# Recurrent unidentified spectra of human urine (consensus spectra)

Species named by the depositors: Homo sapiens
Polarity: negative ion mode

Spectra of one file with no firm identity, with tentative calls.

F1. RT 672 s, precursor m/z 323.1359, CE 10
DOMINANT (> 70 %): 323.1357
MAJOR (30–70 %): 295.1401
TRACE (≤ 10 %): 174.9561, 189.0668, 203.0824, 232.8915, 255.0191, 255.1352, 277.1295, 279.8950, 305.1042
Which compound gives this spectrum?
Losses from the precursor: CO to 295.1401. Tentative formulas, best first: C14H19N4O5- 0.23.

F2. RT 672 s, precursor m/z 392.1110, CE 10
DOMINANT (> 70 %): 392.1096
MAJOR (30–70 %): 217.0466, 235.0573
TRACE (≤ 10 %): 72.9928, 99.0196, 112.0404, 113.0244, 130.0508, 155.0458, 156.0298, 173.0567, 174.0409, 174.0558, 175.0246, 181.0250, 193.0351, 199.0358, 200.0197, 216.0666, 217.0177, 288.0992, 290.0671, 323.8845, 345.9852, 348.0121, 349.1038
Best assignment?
Fragments with one fitting formula: 155.0458 C6H7N2O3-, 130.0508 C5H8NO3-, 113.0244 C5H5O3-, 112.0404 C5H6NO2-, 72.9928 C2HO3-. Tentative formulas, best first: C17H18N3O8- 0.39.

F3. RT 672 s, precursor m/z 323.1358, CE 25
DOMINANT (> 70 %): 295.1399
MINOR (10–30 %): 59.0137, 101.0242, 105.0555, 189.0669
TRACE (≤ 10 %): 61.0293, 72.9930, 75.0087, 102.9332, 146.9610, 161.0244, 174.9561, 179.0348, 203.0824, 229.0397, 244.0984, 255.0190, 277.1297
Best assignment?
Losses from the precursor: CO to 295.1399. Fragments with one fitting formula: 105.0555 C4H9O3-, 101.0242 C4H5O3-, 72.9930 C2HO3-, 59.0137 C2H3O2-. Tentative formulas, best first: C14H19N4O5- 0.32.

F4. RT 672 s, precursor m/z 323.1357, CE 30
DOMINANT (> 70 %): 295.1400 [C12H23O8- (CO lost)]
MAJOR (30–70 %): 59.0137 [C2H3O2-], 72.9930 [C2HO3-], 101.0242 [C4H5O3-], 105.0555 [C4H9O3-]
MINOR (10–30 %): 61.0294 [C2H5O2-], 146.9611, 174.9561, 189.0670, 229.0394, 244.0980, 255.0186
TRACE (≤ 10 %): 71.0135, 75.0086 [C2H3O3-], 79.9571, 102.9333, 135.0446 [C8H7O2- (C5H16O7 lost)], 139.0396 [C7H7O3- (C6H16O6 lost)], 145.0616, 157.0868 [C8H13O3- (C5H10O6 lost)], 161.0243 [C9H5O3- (C4H18O6 lost)], 175.0875, 179.0351, 181.0503, 203.0825, 208.0290, 243.0279, 243.0652
Best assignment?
Tentative composition C13H23O9-. The call may need more than this one scan.

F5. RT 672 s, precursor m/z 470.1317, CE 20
DOMINANT (> 70 %): 470.1305 [precursor]
TRACE (≤ 10 %): 59.0134 [C2H3O2-], 71.0134 [C3H3O2-], 75.0083 [C2H3O3-], 85.0292 [C4H5O2-], 99.0082 [C4H3O3-], 113.0242 [C5H5O3-], 131.0346 [C5H7O4-], 157.0141 [C6H5O5-], 161.0452 [C6H9O5-], 164.9269, 174.9557, 175.0245 [C6H7O6-], 186.9477, 193.0351 [C6H9O7-], 248.9481, 303.0720 [C12H15O9- (C8H9NO3 lost)], 316.9355, 357.0064, 402.1847, 403.0112
Identity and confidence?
Tentative composition C20H24NO12-.

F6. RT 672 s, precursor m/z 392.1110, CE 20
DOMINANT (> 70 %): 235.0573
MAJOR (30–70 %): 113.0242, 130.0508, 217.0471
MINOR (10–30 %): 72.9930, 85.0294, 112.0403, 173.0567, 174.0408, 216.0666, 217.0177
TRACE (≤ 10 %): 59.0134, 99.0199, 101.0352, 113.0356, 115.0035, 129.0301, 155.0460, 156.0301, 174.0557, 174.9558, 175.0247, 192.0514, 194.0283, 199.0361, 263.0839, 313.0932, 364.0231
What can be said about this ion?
Fragments with one fitting formula: 130.0508 C5H8NO3-, 115.0035 C4H3O4-, 113.0242 C5H5O3-, 112.0403 C5H6NO2-, 85.0294 C4H5O2-, 72.9930 C2HO3-. Tentative formulas, best first: C17H18N3O8- 0.47.

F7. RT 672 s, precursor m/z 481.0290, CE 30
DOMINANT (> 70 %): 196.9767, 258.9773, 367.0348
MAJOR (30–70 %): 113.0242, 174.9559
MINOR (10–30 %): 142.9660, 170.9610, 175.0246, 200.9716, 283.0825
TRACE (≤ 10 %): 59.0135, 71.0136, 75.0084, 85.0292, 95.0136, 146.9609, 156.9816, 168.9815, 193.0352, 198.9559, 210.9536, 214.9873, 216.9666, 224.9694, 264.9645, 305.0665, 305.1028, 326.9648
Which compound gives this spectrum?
Fragments with one fitting formula: 113.0242 C5H5O3-, 85.0292 C4H5O2-.

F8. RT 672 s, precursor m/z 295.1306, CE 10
DOMINANT (> 70 %): 295.1301 [precursor]
TRACE (≤ 10 %): 164.9272, 253.1195 [C12H17N2O4- (C2H2O lost)]
Annotation?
C14H19N2O5-; most likely C14H20N2O5 as [M-H]-. No structure assigned. A better scan would help confirm this.

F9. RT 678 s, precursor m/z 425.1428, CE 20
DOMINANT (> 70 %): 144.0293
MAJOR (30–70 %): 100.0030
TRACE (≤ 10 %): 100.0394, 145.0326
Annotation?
Fragments with one fitting formula: 100.0030 C3H2NO3-. Tentative formulas, best first: C16H29N2O7S2- 0.11.

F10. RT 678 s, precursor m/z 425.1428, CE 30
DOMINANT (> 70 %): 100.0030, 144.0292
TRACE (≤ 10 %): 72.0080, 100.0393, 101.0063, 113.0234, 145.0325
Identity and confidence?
Fragments with one fitting formula: 100.0030 C3H2NO3-, 72.0080 C2H2NO2-. Tentative formulas, best first: C16H29N2O7S2- 0.10.

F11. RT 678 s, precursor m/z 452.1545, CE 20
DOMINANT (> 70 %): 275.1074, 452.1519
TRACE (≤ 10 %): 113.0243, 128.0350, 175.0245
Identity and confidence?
Fragments with one fitting formula: 113.0243 C5H5O3-. Tentative formulas, best first: C21H26NO10- 0.24; C16H26N3O12- 0.09.

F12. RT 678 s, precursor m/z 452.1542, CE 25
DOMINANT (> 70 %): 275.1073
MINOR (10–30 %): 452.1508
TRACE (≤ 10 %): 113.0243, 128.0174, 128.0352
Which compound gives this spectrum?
Tentative formulas, best first: C25H26NO5S- 0.52. If right, neutral C25H27NO5S, [M-H]-.

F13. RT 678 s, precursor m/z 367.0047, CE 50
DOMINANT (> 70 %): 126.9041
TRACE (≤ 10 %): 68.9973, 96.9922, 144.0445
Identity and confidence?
Likely inorganic or metal-containing ion.

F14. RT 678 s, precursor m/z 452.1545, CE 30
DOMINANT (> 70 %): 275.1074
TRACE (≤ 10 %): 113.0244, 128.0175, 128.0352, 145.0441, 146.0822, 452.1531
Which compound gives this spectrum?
Fragments with one fitting formula: 146.0822 C6H12NO3-. Tentative formulas, best first: C25H26NO5S- 0.49.

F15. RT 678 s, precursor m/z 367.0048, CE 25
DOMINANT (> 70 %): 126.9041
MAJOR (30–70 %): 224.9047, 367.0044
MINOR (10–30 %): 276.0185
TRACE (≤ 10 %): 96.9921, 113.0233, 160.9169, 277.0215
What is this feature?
Likely inorganic or metal-containing ion. A better scan would help confirm this.
